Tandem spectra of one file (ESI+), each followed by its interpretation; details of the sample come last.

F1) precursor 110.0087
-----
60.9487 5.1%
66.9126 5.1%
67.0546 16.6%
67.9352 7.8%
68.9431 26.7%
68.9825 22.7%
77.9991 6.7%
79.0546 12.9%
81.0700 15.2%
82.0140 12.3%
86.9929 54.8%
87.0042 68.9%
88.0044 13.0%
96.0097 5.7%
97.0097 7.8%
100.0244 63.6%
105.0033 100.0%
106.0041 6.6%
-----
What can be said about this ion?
Likely magnesium adduct ion: MgC3H4NO2+. Observed at 0.3 min.

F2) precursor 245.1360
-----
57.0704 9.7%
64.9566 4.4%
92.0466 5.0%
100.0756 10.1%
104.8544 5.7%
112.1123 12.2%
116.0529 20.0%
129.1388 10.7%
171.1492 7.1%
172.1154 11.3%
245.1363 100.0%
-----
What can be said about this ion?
Composition C10H22NaO5+; not identified further. Another ion of the same compound would help confirm this. Observed at 2.1 min.

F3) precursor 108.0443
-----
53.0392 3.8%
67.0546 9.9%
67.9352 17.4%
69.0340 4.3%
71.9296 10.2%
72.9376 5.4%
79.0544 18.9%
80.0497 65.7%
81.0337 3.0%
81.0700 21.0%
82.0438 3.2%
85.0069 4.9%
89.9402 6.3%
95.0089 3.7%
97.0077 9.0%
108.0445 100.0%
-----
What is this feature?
Composition C6H6NO+; not identified further. This scan alone may not settle the call. Observed at 2.5 min.

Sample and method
MS platform: Q Exactive
Sample: material: bile acid standard mix; run type: standard; method: C18 reverse phase, positive ESI, Q Exactive
Title: ONR Primary Bile acids
